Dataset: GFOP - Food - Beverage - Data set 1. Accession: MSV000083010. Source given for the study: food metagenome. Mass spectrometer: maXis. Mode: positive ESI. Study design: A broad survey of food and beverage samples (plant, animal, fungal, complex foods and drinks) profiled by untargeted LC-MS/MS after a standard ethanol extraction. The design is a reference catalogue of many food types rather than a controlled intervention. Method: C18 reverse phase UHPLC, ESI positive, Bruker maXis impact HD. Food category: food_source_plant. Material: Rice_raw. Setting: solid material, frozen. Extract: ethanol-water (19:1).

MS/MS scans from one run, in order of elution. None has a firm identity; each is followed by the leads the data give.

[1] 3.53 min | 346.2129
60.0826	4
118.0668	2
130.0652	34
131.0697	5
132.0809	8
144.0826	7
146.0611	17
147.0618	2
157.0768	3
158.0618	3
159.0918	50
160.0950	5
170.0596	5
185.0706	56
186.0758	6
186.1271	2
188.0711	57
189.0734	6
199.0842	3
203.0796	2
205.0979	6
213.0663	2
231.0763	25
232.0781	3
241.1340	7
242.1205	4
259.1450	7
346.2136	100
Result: Ion C19H28N3O3+, likely [M+H]+ of C19H27N3O3; structure open. Confidence 0.83.
Assigned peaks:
- 130.0652 = C9H8N+
- 132.0809 = C9H10N+
- 157.0768 = C10H9N2+
- 159.0918 = C10H11N2+
- 170.0596 = C11H8NO+
- 185.0706 = C11H9N2O+
- 186.1271 = C13H16N+
- 188.0711 = C11H10NO2+
- 205.0979 = C11H13N2O2+
- 231.0763 = C12H11N2O3+
- 241.1340 = C15H17N2O+
- 259.1450 = C15H19N2O2+
- 346.2136 = precursor

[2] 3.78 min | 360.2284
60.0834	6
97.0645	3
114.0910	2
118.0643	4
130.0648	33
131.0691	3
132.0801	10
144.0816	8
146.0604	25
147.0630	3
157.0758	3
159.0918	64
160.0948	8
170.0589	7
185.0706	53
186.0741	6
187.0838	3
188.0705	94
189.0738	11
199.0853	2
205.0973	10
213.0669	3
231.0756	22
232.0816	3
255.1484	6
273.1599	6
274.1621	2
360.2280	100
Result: Formula candidates: C20H30N3O3+ (score 0.62, explains 63%). Top candidate: [M+H]+ of C20H29N3O3. Assuming C20H30N3O3+: fragments: 273.1599 C16H21N2O2+, 255.1484 C16H19N2O+, 231.0756 C12H11N2O3+, 205.0973 C11H13N2O2+, 188.0705 C11H10NO2+, 185.0706 C11H9N2O+, 159.0918 C10H11N2+, 146.0604 C9H8NO+, 144.0816 C10H10N+, 132.0801 C9H10N+, 130.0648 C9H8N+, 118.0643 C8H8N+.

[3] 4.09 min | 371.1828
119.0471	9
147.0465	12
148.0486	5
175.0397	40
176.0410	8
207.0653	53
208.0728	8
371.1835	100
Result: Ion formula probably C20H28NaO5+. This ion alone may not settle the call. Confidence 0.78.
Assigned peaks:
- 119.0471 = C6H8NaO+
- 175.0397 = C10H7O3+
- 207.0653 = C11H11O4+
- 208.0728 = C11H12O4+•
- 371.1835 = precursor

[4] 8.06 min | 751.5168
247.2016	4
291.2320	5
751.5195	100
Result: Ion formula probably C37H76NaO13+. This ion alone may not settle the call. Confidence 0.73.
Assigned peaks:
- 291.2320 = C19H31O2+
- 751.5195 = precursor

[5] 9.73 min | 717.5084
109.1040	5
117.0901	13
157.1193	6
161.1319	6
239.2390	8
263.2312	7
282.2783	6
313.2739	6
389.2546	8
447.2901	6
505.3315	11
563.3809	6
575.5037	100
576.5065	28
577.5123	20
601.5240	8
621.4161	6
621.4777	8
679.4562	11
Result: Ion formula probably C39H74O9P+. This scan alone may not settle the call. Confidence 0.71.
Possible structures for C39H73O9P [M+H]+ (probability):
- 19% Phosphatidyl ethanol, CCCCCCC=CCCCCCCCC(=O)OC(COC(=O)CCCCCCCC=CCCCCCCCC)COP(=O)(O)OCCO
- 17% CCCCCCC=CCCCCCCCCCC(=O)OC(COC(=O)CCCCCCCC=CCCCCCC)COP(=O)(O)OCCO
- 64% not listed
Assigned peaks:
- 117.0901 = C6H13O2+
- 161.1319 = C12H17+
- 313.2739 = C19H37O3+
- 575.5037 = C37H67O4+

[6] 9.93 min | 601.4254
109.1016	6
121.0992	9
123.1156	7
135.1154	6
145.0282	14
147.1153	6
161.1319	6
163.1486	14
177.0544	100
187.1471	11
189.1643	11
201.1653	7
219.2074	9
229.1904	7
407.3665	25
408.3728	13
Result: Ion formula C40H57O4+; adduct and structure open. This scan alone may not settle the call. Confidence 0.94.
Assigned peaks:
- 109.1016 = C8H13+
- 145.0282 = C9H5O2+
- 161.1319 = C12H17+
- 163.1486 = C12H19+
- 177.0544 = C10H9O3+
- 187.1471 = C14H19+
- 189.1643 = C14H21+
- 407.3665 = C30H47+

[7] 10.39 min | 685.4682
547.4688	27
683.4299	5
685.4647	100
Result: Ion formula C39H66NaO8+; adduct and structure open. This ion alone may not settle the call.

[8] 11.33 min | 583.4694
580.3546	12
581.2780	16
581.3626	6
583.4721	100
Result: Ion formula C36H64NaO4+; adduct and structure open. This ion alone may not settle the call.
